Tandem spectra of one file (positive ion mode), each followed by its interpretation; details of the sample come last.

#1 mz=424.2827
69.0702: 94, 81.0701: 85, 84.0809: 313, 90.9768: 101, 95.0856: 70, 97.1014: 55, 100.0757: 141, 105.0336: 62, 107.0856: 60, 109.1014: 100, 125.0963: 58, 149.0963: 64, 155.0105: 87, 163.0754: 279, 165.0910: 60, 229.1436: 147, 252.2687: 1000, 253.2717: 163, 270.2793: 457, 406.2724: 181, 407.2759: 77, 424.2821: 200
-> Fragments: 406.2724 C20H41NO5P+, 270.2793 C17H36NO+, 252.2687 C17H34N+, 163.0754 C10H11O2+, 100.0757 C5H10NO+, 84.0809 C5H10N+. Tentatively the lipid LPE O-15:1 (C20H42NO6P, [M+H]+). Retention time: 309 s.

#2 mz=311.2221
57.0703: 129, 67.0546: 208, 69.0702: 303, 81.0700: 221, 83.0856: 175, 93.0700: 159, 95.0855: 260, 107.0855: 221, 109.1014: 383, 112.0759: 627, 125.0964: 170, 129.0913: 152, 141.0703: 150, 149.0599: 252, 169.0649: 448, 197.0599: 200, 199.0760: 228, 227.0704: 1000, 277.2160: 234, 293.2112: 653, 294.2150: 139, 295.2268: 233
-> Fragment formulas: 293.2112 C18H29O3+, 109.1014 C8H13+, 69.0702 C5H9+. Ion formula probably C18H31O4+. Retention time: 308 s.

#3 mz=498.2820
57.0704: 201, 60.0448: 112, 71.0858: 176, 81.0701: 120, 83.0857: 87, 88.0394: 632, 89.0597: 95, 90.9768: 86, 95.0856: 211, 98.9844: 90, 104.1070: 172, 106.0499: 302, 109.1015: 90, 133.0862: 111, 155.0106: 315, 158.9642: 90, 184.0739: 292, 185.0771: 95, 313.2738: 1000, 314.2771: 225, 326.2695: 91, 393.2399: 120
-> Main product ions: 313.2738 C19H37O3+, 155.0106 C3H8O5P+, 106.0499 C3H8NO3+, 88.0394 C3H6NO2+. Tentatively the lipid LPS 16:0 (C22H44NO9P, [M+H]+). Retention time: 313 s.

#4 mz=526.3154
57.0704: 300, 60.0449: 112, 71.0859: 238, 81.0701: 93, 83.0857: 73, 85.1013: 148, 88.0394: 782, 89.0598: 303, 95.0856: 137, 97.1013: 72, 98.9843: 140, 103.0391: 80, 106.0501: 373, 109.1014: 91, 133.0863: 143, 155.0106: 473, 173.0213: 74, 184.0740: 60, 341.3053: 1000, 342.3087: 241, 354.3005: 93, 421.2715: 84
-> Fragments: 341.3053 C21H41O3+, 155.0106 C3H8O5P+, 88.0394 C3H6NO2+. Tentatively the lipid LPS 18:0 (C24H48NO9P, [M+H]+). Retention time: 345 s.

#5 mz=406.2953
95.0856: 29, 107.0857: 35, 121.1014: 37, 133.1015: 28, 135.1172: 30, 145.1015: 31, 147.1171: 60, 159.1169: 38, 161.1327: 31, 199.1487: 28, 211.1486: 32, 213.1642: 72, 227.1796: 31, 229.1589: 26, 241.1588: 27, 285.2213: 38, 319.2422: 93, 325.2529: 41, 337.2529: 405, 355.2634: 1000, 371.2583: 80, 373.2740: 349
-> Assigned ions: 371.2583 C24H35O3+, 325.2529 C23H33O+, 213.1642 C16H21+, 147.1171 C11H15+. The ion is C24H40NO4+. Retention time: 298 s.

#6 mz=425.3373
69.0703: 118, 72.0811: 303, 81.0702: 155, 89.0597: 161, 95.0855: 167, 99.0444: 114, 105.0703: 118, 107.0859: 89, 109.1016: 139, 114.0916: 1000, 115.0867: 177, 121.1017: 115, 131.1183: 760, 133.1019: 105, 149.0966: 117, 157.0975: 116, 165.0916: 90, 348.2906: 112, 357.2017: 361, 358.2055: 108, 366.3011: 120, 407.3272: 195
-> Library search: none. No confident formula. Precursor loses H2O to 407.3272. By mass alone: 131.1183 C6H15N2O+, 115.0867 C5H11N2O+, 114.0916 C6H12NO+, 95.0855 C7H11+, 72.0811 C4H10N+. Retention time: 293 s.

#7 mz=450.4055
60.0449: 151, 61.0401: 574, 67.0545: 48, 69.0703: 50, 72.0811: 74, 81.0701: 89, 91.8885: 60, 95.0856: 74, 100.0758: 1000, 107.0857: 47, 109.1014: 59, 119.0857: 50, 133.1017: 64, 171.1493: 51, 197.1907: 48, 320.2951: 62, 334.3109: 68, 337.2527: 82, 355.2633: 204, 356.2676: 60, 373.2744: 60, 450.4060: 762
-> Fragments: 334.3109 C22H40NO+, 100.0758 C5H10NO+, 95.0856 C7H11+, 81.0701 C6H9+, 72.0811 C4H10N+, 60.0449 C2H6NO+. C27H52N3O2+; most likely C27H51N3O2 as [M+H]+. No structure assigned. Likely class: Carboxylic acids and derivatives. Retention time: 298 s.
Chance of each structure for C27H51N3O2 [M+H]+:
- 0.15 CCCCCC=CCC=CCCCCCCCC(=O)NCCCCNCCCNC(C)=O (in silico)
- 0.85 none of these

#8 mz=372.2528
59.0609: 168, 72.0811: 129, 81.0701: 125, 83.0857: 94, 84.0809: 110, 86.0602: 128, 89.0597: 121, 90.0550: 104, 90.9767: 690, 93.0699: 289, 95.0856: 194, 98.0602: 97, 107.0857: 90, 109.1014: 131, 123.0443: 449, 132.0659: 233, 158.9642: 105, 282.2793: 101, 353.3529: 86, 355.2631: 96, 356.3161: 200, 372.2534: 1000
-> C23H34NO3+; most likely C23H33NO3 as [M+H]+. No structure assigned. This scan alone may not settle the call. Retention time: 312 s.
Chance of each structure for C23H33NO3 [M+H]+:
- 0.11 CC(C)CNC(=O)C=CC=CCCCCCCC=Cc1ccc(O)c(O)c1 (in silico)
- 0.03 CC(C)CNC(=O)C=CCCCCCCCC=Cc1ccc2c(c1)OCO2
- 0.03 O=C(C=CCCCCCCCCC=Cc1ccc(O)c(O)c1)N1CCCC1 (in silico)
- 0.83 none of these

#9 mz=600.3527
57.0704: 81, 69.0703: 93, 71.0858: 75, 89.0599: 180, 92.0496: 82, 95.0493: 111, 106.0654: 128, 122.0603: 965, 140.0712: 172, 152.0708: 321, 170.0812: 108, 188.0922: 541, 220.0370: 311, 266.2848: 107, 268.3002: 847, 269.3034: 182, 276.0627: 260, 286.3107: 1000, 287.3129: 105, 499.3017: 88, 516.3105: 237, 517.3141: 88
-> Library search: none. Formula candidates: C34H50NO8+ 0.53. Assuming C34H50NO8+: peaks explained: 286.3107 C18H40NO+, 268.3002 C18H38N+, 122.0603 C7H8NO+. Retention time: 313 s.

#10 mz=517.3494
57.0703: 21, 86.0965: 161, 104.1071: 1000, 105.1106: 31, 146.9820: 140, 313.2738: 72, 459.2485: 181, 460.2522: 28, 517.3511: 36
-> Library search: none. Formula candidates: C26H49N2O8+ 0.08. By mass alone: 104.1071 C5H14NO+, 86.0965 C5H12N+. Retention time: 315 s.

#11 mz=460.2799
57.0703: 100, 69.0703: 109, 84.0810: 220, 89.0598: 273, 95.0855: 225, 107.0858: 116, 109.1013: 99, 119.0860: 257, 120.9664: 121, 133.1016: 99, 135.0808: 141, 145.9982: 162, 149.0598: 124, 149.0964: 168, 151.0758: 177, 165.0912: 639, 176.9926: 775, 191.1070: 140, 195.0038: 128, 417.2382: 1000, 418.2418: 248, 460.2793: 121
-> Assigned ions: 417.2382 C19H39NaO6P+, 176.9926 C3H7NaO5P+, 165.0912 C10H13O2+. Likely the lipid LPE O-16:1 (C21H44NO6P, [M+Na]+). Retention time: 323 s.

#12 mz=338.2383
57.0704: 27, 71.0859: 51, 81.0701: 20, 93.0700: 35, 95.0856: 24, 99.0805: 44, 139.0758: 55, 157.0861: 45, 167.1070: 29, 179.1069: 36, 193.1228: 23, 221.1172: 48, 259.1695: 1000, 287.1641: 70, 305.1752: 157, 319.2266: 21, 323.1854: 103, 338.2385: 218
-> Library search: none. No confident formula. By mass alone: 71.0859 C5H11+. Retention time: 292 s.

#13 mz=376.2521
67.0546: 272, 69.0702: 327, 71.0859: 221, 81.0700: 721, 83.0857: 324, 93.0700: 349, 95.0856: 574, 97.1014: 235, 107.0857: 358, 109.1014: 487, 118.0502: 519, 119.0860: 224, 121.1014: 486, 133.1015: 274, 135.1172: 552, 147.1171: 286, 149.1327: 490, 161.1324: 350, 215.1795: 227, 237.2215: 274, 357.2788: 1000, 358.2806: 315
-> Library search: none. No confident formula. By mass alone: 149.1327 C11H17+, 135.1172 C10H15+, 118.0502 C4H8NO3+, 95.0856 C7H11+, 81.0700 C6H9+. Retention time: 295 s.

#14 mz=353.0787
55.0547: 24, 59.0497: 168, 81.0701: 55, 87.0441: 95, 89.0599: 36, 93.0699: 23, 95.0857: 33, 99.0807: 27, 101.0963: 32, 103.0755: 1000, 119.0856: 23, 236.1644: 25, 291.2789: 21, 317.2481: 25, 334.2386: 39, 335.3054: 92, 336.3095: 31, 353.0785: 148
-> Ion formula probably C18H18KO5+. Another ion of the same compound would help confirm this. Retention time: 302 s.

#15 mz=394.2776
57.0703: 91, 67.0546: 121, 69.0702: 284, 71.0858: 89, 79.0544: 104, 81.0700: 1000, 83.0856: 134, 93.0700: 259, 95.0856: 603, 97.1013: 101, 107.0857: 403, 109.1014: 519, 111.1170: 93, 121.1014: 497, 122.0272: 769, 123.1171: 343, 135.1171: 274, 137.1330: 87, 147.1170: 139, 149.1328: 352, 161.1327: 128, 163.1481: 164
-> Tentatively S-geranylgeranyl-cysteine, CC(C)=CCCC(C)=CCCC(C)=CCCC(C)=CCSCC(N)C(=O)O (C23H39NO2S, [M+H]+). Likely class: Prenol lipids. Retention time: 320 s.
Chance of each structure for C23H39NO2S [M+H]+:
- 0.58 S-geranylgeranyl-cysteine, CC(C)=CCCC(C)=CCCC(C)=CCCC(C)=CCSCC(N)C(=O)O
- 0.06 CC(C)=CCCC(C)=CCC(C=C(C)CCC=C(C)C)SCC(N)C(=O)O
- 0.05 CC(C)=CCCC(C)=CCCC(C)=CCCC(C)=CCNC(CS)C(=O)O
- 0.03 CC(C)=CCCC(C)=CCCC(C)=CCCC(C)=CCOC(=O)C(N)CS
- 0.28 none of these

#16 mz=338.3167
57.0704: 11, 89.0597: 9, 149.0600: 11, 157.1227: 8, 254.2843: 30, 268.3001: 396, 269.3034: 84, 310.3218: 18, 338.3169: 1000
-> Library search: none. Formula candidates: C20H40N3O+ 0.69. If right, neutral C20H39N3O, [M+H]+. Assuming C20H40N3O+: fragments: 268.3001 C18H38N+, 254.2843 C17H36N+. Retention time: 343 s.

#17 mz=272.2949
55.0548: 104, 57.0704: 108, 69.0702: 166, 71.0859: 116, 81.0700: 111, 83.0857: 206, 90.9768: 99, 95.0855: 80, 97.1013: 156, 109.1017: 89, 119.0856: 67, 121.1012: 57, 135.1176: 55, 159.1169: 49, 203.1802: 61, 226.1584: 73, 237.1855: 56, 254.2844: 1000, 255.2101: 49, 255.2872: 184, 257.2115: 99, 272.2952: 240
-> Assigned ions: 254.2844 C17H36N+, 83.0857 C6H11+. C17H38NO+; most likely C17H37NO as [M+H]+. No structure assigned. Retention time: 311 s.

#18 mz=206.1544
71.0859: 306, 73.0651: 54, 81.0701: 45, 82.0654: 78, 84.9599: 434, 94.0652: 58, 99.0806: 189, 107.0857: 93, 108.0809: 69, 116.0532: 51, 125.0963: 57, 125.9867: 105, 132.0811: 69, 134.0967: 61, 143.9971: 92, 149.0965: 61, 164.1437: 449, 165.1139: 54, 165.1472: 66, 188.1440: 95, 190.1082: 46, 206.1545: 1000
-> C13H20NO+; most likely C13H19NO as [M+H]+. No structure assigned. Retention time: 296 s.

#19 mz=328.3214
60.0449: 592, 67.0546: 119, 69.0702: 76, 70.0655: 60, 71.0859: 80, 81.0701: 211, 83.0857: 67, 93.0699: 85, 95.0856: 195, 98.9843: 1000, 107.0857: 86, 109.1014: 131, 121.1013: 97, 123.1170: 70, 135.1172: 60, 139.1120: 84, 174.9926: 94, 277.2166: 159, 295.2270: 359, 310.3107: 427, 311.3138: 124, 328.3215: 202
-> Assigned ions: 310.3107 C20H40NO+, 81.0701 C6H9+, 60.0449 C2H6NO+. C20H42NO2+; most likely C20H41NO2 as [M+H]+. No structure assigned. Retention time: 311 s.

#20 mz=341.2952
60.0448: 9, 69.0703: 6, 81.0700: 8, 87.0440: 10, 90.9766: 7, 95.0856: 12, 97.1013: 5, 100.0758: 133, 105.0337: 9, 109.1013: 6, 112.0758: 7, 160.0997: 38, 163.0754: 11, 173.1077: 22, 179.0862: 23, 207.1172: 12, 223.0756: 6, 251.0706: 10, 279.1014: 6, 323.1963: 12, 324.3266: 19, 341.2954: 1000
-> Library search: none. No confident formula. By mass alone: 173.1077 C11H13N2+, 100.0758 C5H10NO+, 95.0856 C7H11+, 87.0440 C4H7O2+, 60.0448 C2H6NO+. Retention time: 324 s.

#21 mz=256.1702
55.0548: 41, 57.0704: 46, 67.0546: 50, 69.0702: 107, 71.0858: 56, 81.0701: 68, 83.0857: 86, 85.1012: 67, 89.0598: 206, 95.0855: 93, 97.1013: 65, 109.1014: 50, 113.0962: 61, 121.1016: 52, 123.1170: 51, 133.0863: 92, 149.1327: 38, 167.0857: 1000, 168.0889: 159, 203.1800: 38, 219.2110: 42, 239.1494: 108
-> Ion formula probably C17H22NO+. Likely class: Benzene and substituted derivatives. This scan alone may not settle the call. Retention time: 315 s.

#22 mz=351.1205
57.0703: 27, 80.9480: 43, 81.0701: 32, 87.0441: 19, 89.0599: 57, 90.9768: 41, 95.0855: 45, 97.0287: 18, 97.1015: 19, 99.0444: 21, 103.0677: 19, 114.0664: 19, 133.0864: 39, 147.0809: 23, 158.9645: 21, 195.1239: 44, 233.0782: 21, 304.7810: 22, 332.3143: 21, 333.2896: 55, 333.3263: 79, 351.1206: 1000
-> The ion is C19H20NaO5+. Another ion of the same compound would help confirm this. Retention time: 318 s.

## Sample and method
Species: Homo sapiens
Mass spectrometer: Q Exactive
Study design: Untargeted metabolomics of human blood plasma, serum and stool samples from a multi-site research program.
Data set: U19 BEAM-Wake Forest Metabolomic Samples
